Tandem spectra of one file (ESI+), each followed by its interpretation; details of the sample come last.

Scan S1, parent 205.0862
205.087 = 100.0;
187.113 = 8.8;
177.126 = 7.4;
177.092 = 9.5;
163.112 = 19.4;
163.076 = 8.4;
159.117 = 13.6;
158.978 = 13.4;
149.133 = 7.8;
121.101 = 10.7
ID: Ion formula probably C12H13O3+. This scan alone may not settle the call. RT = 10.9 min

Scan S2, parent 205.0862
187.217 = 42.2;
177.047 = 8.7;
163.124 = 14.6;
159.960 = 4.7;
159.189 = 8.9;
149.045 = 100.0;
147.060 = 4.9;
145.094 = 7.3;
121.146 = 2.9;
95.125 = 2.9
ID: Ion formula probably C12H13O3+. This scan alone may not settle the call. Much of the strong signal is not assigned to this ion. RT = 10.9 min

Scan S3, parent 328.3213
328.322 = 100.0 C20H42NO2+ (precursor);
311.295 = 22.9 C20H39O2+ (NH3 lost);
310.311 = 7.4 C20H40NO+ (H2O lost);
255.232 = 24.4 C16H31O2+ (C4H11N lost);
216.074 = 2.7;
215.071 = 7.1;
137.023 = 2.2;
118.123 = 2.2;
100.112 = 15.7;
95.085 = 2.7 C7H11+
ID: Ion formula probably C20H42NO2+. This scan alone may not settle the call. Estimated probability 0.78. RT = 10.9 min

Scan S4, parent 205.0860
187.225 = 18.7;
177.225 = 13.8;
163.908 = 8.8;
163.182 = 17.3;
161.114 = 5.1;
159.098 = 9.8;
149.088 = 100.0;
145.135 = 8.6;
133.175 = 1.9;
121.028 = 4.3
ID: Ion formula probably C12H13O3+. This scan alone may not settle the call. Much of the strong signal is not assigned to this ion. RT = 11.0 min

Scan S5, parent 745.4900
702.553 = 1.3;
687.434 = 1.2;
633.278 = 2.1;
329.243 = 3.7;
219.175 = 100.0 C15H23O+;
203.141 = 1.3;
184.074 = 10.8;
177.112 = 1.5;
163.112 = 8.1 C11H15O+;
133.086 = 2.2
ID: C44H65N4O6+; most likely C44H61N3O6 as [M+NH4]+. No structure assigned. This ion alone may not settle the call. Estimated probability 0.75. RT = 11.1 min

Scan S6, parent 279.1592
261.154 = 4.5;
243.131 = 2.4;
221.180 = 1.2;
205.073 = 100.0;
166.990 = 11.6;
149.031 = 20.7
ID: The ion is C16H23O4+. This scan alone may not settle the call. Much of the strong signal is not assigned to this ion. RT = 11.3 min

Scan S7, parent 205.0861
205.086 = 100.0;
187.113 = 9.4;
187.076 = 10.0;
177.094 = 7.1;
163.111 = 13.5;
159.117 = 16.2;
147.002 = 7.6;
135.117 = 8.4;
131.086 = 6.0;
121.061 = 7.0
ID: Ion formula probably C12H13O3+. This scan alone may not settle the call. RT = 11.3 min

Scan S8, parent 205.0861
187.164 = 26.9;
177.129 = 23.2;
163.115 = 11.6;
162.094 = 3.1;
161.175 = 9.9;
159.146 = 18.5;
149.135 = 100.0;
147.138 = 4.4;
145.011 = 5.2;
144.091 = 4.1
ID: Ion formula probably C12H13O3+. This scan alone may not settle the call. Much of the strong signal is not assigned to this ion. RT = 11.3 min

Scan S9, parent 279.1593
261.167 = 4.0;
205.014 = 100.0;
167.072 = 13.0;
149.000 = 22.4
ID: Ion formula probably C16H23O4+. This scan alone may not settle the call. Much of the strong signal is not assigned to this ion. RT = 11.4 min

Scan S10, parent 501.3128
445.251 = 37.2 C26H38O4P+ (C4H8 lost);
389.189 = 100.0 C22H30O4P+ (C8H16 lost);
333.126 = 9.0 C18H22O4P+ (C12H24 lost);
99.055 = 1.4
ID: C30H46O4P+; most likely C30H45O4P as [M+H]+. No structure assigned. Estimated probability 0.78. RT = 11.4 min.
Ranked candidates for C30H45O4P [M+H]+: 0.22 CC1c2cc(C(C)(C)C)cc(C(C)(C)C)c2OP(=O)(O)Oc2c1cc(C(C)(C)C)cc2C(C)(C)C; 0.06 Cc1c(C(C)(C)C)cc(C(C)(C)C)c2c1-c1c(C)c(C(C)(C)C)cc(C(C)(C)C)c1OP(=O)(O)O2; 0.04 CC(C)(C)c1cc2c(c(C(C)(C)C)c1)OP(=O)(O)Oc1c(cc(C(C)(C)C)cc1C(C)(C)C)CC2; 0.68 other

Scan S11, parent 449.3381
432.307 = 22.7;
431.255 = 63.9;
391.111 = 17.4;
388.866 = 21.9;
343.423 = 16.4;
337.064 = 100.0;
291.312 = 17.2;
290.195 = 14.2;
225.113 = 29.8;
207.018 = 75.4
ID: Ion formula probably C26H45N2O4+. This scan alone may not settle the call. Much of the strong signal is not assigned to this ion. RT = 11.5 min

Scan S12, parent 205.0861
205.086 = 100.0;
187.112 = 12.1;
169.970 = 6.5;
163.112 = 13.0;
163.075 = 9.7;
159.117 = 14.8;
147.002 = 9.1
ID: Ion formula probably C12H13O3+. This scan alone may not settle the call. RT = 11.5 min

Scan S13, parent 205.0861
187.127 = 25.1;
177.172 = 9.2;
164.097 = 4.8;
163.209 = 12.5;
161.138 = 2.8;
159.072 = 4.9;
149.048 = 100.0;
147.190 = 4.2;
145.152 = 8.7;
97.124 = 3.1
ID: Ion formula probably C12H13O3+. This scan alone may not settle the call. Much of the strong signal is not assigned to this ion. RT = 11.6 min

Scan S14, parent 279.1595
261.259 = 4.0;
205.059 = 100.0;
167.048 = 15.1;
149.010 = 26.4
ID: The ion is C16H23O4+. This scan alone may not settle the call. Much of the strong signal is not assigned to this ion. RT = 11.7 min

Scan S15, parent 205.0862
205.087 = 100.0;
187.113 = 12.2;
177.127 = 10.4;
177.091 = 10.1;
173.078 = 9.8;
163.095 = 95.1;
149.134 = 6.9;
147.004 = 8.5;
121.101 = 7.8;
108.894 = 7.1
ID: Ion formula probably C12H13O3+. This scan alone may not settle the call. RT = 11.8 min

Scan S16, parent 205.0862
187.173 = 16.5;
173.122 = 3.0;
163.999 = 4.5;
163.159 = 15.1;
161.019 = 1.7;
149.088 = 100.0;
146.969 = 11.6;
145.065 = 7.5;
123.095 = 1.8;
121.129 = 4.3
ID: Ion formula probably C12H13O3+. This scan alone may not settle the call. Much of the strong signal is not assigned to this ion. RT = 11.8 min

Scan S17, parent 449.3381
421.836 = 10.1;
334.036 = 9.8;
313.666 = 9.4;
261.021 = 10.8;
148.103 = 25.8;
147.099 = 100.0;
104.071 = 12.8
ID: Ion formula probably C26H45N2O4+. This scan alone may not settle the call. Much of the strong signal is not assigned to this ion. RT = 11.9 min

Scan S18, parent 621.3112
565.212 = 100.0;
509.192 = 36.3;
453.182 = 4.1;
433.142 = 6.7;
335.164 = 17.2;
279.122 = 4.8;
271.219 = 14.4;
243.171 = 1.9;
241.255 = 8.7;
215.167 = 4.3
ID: The ion is C33H51O7P2+. This scan alone may not settle the call. Much of the strong signal is not assigned to this ion. RT = 12.0 min

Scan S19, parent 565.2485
565.249 = 33.1 C29H43O7P2+ (precursor);
509.186 = 100.0 C25H35O7P2+ (C4H8 lost);
453.124 = 60.8 C21H27O7P2+ (C8H16 lost);
397.061 = 12.9 C17H19O7P2+ (C12H24 lost);
377.092 = 11.2 C15H23O7P2+ (C14H20 lost);
335.178 = 20.4 C19H28O3P+;
279.115 = 64.6 C15H20O3P+;
271.206 = 41.8 C19H27O+;
223.052 = 72.9 C11H12O3P+;
215.144 = 33.2 C15H19O+
ID: Ion formula probably C29H43O7P2+. Estimated probability 0.58. RT = 12.0 min

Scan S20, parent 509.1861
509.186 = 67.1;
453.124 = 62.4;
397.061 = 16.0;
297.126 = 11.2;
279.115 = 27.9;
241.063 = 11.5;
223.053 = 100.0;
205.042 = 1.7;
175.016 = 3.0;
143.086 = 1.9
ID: Likely metal adduct ion. Estimated probability 0.66. RT = 12.1 min

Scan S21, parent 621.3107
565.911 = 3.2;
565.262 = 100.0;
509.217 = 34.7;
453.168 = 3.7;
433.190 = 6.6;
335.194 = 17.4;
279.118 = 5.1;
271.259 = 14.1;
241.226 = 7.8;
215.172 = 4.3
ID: The ion is C33H51O7P2+. This scan alone may not settle the call. RT = 12.2 min

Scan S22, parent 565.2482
565.249 = 31.2 C29H43O7P2+ (precursor);
509.186 = 100.0 C25H35O7P2+ (C4H8 lost);
453.124 = 59.5 C21H27O7P2+ (C8H16 lost);
397.062 = 11.3 C17H19O7P2+ (C12H24 lost);
377.092 = 10.2 C15H23O7P2+ (C14H20 lost);
335.177 = 15.9 C19H28O3P+;
279.115 = 67.0 C15H20O3P+;
271.206 = 40.5 C19H27O+;
223.052 = 77.3 C11H12O3P+;
215.144 = 34.0 C15H19O+
ID: Ion formula probably C29H43O7P2+. Estimated probability 0.58. RT = 12.2 min

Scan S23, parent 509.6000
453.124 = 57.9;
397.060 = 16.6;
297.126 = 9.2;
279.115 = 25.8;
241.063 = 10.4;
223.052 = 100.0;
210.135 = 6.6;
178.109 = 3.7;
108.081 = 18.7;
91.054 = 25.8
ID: Fragments with one fitting formula: 108.081 C7H10N+, 91.054 C7H7+. Possible markers: 91.054 (benzyl or tropylium). Formula: undetermined. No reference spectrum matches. RT = 12.3 min

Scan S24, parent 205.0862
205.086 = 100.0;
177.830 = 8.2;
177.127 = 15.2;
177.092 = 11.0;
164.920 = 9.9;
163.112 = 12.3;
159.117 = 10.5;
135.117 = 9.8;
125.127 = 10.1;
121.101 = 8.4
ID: Ion formula probably C12H13O3+. This scan alone may not settle the call. RT = 12.3 min

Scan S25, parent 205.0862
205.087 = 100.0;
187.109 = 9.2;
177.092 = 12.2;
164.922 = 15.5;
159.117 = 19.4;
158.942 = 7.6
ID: Ion formula probably C12H13O3+. RT = 12.5 min

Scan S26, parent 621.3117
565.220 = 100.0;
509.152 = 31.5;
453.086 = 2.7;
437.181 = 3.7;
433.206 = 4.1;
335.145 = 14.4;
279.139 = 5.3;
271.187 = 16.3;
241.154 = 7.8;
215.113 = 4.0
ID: The ion is C33H51O7P2+. This scan alone may not settle the call. Much of the strong signal is not assigned to this ion. RT = 12.7 min

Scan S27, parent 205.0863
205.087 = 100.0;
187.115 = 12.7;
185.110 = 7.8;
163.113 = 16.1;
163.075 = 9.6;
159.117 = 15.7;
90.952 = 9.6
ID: Ion formula probably C12H13O3+. This scan alone may not settle the call. RT = 12.7 min

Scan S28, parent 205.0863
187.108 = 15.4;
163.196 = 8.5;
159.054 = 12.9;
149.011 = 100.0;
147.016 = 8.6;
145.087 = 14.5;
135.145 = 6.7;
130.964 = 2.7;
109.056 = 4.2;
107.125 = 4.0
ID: Ion formula probably C12H13O3+. This scan alone may not settle the call. Much of the strong signal is not assigned to this ion. RT = 12.7 min

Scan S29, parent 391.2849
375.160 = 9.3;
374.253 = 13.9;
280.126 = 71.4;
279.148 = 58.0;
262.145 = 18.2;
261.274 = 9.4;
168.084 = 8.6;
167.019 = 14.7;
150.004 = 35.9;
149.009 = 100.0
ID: Ion formula probably C24H39O4+. This scan alone may not settle the call. Much of the strong signal is not assigned to this ion. RT = 12.7 min

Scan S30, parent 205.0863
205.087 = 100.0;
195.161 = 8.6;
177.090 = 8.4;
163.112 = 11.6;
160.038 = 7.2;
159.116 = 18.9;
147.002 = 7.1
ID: Ion formula probably C12H13O3+. This scan alone may not settle the call. RT = 12.8 min

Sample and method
Acquired on: LTQ Velos ETD
Run type: pooled QC
Method: lipidomics LC-MS/MS positive mode
Title: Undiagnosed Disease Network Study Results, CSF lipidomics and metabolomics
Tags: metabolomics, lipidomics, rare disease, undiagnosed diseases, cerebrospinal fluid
